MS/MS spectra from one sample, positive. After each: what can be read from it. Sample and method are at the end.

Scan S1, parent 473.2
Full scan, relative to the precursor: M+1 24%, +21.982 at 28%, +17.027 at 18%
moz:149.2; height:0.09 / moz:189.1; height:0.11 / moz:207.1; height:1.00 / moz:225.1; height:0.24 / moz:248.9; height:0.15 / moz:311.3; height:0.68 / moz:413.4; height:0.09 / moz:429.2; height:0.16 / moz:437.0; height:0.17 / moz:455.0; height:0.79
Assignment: Best ion formula, uncertain: C22H33O11+. The call may need more than this one scan. Observed at 1289 s. CE 35.

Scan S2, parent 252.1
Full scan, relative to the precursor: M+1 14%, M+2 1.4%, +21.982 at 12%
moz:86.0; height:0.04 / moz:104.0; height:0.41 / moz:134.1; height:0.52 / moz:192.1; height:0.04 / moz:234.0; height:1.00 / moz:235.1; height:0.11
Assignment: Best ion formula, uncertain: C12H14NO5+. The call may need more than this one scan. Observed at 1293 s. CE 35.

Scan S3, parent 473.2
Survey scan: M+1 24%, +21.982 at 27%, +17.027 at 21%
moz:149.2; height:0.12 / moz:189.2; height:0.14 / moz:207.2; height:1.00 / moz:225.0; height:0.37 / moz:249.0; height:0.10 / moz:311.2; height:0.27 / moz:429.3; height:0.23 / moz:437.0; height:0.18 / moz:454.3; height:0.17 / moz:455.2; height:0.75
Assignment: Best ion formula, uncertain: C22H33O11+. The call may need more than this one scan. Observed at 1293 s. CE 35.

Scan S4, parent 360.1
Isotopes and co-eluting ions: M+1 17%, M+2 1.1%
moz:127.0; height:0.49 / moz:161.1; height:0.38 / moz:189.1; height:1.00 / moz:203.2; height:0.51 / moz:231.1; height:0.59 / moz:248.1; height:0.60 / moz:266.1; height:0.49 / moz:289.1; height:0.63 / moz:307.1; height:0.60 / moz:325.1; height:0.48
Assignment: Best ion formula, uncertain: C15H22NO9+. The call may need more than this one scan. Observed at 1295 s. CE 35.

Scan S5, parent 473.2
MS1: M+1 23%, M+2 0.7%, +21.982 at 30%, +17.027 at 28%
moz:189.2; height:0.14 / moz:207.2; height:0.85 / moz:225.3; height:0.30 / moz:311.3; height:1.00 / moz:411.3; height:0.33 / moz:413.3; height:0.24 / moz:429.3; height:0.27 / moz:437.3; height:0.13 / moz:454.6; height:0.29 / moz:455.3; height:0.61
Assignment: Best ion formula, uncertain: C22H33O11+. The call may need more than this one scan. Observed at 1295 s. CE 35.

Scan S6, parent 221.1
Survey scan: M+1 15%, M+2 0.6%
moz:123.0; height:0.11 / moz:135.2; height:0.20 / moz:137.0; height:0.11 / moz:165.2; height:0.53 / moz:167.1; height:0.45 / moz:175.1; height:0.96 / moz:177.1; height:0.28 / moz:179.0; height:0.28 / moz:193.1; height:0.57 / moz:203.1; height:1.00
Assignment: Best ion formula, uncertain: C13H17O3+. The call may need more than this one scan. Observed at 1303 s. CE 35.

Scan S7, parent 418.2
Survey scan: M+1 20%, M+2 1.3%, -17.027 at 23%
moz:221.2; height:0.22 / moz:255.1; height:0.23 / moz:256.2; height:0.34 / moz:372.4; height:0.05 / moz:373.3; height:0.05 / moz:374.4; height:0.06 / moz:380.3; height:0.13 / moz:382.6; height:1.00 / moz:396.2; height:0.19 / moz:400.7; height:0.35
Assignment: Best ion formula, uncertain: C19H32NO9+. The call may need more than this one scan. Observed at 1303 s. CE 35.

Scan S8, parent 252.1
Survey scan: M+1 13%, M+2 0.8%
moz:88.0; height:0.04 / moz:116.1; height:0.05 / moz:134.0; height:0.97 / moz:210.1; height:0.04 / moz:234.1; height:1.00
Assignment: Best ion formula, uncertain: C12H14NO5+. The call may need more than this one scan. Observed at 1305 s. CE 35.

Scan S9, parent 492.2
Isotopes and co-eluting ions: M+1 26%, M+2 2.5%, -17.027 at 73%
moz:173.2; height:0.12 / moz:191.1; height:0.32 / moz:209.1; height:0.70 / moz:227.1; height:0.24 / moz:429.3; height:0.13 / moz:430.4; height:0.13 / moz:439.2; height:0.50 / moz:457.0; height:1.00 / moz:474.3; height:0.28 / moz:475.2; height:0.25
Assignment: Best ion formula, uncertain: C22H38NO11+. The call may need more than this one scan. Observed at 1319 s. CE 35.

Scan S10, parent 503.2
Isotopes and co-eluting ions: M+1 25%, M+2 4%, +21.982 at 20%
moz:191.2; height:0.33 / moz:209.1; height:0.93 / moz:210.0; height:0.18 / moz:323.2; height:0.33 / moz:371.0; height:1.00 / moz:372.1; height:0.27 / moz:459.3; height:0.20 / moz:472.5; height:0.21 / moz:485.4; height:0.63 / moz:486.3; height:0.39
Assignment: Best ion formula, uncertain: C24H39O11+. The call may need more than this one scan. Observed at 1323 s. CE 35.

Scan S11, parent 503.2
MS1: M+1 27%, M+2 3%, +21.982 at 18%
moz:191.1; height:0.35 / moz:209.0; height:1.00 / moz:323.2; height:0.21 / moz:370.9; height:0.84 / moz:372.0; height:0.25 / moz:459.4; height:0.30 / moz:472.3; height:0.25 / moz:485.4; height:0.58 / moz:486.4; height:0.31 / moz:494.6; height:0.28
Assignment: Best ion formula, uncertain: C24H39O11+. The call may need more than this one scan. Observed at 1325 s. CE 35.

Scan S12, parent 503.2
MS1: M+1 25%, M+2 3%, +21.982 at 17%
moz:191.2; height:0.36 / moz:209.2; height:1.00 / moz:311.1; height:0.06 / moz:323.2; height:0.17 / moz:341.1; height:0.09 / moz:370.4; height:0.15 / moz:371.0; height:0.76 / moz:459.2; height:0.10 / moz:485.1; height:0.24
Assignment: Best ion formula, uncertain: C24H39O11+. The call may need more than this one scan. Observed at 1329 s. CE 35.

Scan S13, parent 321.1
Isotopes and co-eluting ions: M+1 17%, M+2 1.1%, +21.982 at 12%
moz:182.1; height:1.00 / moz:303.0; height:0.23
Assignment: Best ion formula, uncertain: C16H21N2O5+. The call may need more than this one scan. Observed at 1335 s. CE 35.

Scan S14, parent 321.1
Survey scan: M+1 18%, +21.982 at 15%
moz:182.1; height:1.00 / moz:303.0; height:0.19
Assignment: Best ion formula, uncertain: C16H21N2O5+. The call may need more than this one scan. Observed at 1339 s. CE 35.

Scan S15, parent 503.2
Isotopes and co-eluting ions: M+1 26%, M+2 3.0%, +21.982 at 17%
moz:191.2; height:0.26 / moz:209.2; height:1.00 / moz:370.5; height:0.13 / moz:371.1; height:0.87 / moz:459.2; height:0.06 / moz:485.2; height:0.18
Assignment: Best ion formula, uncertain: C24H39O11+. The call may need more than this one scan. Observed at 1341 s. CE 35.

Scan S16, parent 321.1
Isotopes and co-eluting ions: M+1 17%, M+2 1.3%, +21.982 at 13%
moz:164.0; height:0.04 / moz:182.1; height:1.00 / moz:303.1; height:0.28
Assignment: Best ion formula, uncertain: C16H21N2O5+. The call may need more than this one scan. Estimated probability 0.68. Observed at 1342 s. CE 35.

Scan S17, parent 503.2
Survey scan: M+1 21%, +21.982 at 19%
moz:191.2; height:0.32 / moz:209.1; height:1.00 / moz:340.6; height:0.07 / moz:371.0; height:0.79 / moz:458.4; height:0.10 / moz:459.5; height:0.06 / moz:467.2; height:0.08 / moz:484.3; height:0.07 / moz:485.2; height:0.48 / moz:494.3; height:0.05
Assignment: Best ion formula, uncertain: C24H39O11+. The call may need more than this one scan. Observed at 1345 s. CE 35.

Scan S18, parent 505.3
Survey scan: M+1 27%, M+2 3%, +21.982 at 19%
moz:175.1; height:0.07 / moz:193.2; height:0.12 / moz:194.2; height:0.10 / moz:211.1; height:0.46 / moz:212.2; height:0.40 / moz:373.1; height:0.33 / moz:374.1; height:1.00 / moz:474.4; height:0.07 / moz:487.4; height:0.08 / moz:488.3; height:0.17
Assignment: Best ion formula, uncertain: C24H41O11+. The call may need more than this one scan. Observed at 1349 s. CE 35.

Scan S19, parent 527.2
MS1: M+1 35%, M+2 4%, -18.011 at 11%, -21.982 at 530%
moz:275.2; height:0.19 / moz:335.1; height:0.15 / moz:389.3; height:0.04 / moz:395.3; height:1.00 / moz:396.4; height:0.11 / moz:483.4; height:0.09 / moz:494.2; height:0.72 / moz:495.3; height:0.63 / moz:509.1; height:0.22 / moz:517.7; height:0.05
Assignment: Best ion formula, uncertain: C24H40NaO11+. The call may need more than this one scan. Observed at 1354 s. CE 35.

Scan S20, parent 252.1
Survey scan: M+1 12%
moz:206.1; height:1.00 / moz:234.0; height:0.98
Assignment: Best ion formula, uncertain: C12H14NO5+. The call may need more than this one scan. Observed at 1357 s. CE 35.

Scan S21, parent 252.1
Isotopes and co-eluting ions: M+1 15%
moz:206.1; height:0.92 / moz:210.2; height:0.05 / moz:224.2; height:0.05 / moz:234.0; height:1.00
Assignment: Best ion formula, uncertain: C12H14NO5+. The call may need more than this one scan. Observed at 1367 s. CE 35.

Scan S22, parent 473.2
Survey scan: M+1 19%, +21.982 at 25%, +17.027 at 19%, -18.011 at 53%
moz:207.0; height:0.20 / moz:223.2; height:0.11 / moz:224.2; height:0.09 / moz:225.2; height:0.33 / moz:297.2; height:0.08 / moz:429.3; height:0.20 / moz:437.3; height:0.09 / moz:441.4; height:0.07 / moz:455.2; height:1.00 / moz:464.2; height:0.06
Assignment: Best ion formula, uncertain: C22H33O11+. The call may need more than this one scan. Observed at 1368 s. CE 35.

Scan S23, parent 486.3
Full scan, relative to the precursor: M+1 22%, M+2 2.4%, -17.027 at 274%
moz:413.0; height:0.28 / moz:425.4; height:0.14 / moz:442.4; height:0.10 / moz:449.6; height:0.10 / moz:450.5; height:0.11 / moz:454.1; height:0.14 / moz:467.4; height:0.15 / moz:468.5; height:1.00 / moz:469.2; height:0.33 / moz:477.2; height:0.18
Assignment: Best ion formula, uncertain: C22H40N5O7+. The call may need more than this one scan. Observed at 1379 s. CE 35.

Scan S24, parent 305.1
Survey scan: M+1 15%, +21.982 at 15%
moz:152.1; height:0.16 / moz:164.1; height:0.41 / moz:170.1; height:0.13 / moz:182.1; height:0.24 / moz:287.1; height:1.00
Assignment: Best ion formula, uncertain: C16H21N2O4+. The call may need more than this one scan. Observed at 1399 s. CE 35.

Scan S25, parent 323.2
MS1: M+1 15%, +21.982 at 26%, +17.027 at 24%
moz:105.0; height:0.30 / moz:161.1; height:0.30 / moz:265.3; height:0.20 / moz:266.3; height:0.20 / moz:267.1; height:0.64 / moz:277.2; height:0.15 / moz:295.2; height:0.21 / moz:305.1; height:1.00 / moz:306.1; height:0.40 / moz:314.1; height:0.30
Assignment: Best ion formula, uncertain: C15H31O7+. The call may need more than this one scan. Observed at 1422 s. CE 35.

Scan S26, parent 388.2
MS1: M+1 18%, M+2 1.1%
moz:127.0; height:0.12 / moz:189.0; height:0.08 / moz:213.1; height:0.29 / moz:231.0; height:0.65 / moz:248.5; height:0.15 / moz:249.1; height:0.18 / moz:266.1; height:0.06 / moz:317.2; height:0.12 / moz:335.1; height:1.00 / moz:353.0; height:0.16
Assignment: Best ion formula, uncertain: C17H26NO9+. The call may need more than this one scan. Observed at 1443 s. CE 35.

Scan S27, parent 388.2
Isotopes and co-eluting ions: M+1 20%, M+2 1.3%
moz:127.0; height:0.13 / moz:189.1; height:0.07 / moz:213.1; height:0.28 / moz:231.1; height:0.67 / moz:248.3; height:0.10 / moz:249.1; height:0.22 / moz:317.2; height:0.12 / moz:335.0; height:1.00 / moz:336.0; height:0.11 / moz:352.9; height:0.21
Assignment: Best ion formula, uncertain: C17H26NO9+. The call may need more than this one scan. Observed at 1447 s. CE 35.

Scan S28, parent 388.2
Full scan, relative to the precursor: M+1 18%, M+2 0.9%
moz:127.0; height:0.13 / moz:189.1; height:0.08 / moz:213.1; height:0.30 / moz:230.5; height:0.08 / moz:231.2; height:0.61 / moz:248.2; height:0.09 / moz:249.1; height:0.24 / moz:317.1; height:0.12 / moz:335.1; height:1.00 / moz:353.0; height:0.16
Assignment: Best ion formula, uncertain: C17H26NO9+. The call may need more than this one scan. Observed at 1450 s. CE 35.

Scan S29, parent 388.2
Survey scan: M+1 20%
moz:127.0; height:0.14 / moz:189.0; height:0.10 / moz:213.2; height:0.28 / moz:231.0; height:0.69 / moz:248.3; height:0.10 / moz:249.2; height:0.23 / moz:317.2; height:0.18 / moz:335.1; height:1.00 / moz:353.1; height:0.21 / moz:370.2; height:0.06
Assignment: Best ion formula, uncertain: C17H26NO9+. The call may need more than this one scan. Observed at 1452 s. CE 35.

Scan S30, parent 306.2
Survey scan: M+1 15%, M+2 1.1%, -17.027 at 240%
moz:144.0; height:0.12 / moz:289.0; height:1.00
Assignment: Best ion formula, uncertain: C14H28NO6+. The call may need more than this one scan. Observed at 1456 s. CE 35.

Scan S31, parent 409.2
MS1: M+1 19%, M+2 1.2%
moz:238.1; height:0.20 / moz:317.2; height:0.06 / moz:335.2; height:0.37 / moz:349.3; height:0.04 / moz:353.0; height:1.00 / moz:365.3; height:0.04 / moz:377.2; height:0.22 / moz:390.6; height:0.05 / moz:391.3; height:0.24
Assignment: Best ion formula, uncertain: C19H29N4O6+. The call may need more than this one scan. Observed at 1482 s. CE 35.

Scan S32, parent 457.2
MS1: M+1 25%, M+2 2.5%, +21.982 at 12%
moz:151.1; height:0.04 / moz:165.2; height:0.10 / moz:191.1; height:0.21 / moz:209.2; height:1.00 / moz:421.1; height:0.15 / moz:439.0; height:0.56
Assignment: Best ion formula, uncertain: C22H33O10+. The call may need more than this one scan. Observed at 1488 s. CE 35.

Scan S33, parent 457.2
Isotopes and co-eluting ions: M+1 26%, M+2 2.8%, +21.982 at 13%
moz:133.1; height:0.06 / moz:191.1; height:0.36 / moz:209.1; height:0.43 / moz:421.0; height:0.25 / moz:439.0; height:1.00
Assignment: Best ion formula, uncertain: C22H33O10+. The call may need more than this one scan. Observed at 1490 s. CE 35.

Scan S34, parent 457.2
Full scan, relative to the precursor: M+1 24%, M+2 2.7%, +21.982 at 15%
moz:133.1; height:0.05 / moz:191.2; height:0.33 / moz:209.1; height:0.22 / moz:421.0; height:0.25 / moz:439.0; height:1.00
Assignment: Best ion formula, uncertain: C22H33O10+. The call may need more than this one scan. Observed at 1494 s. CE 35.

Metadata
Listed for the study as a whole: Medicago truncatula, blank sample
Acquired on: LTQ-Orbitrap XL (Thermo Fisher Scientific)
Sample: organism: Medicago truncatula; tissue: shoot; treatment: 34S-labeled; cultivar: Jemalong A17
Data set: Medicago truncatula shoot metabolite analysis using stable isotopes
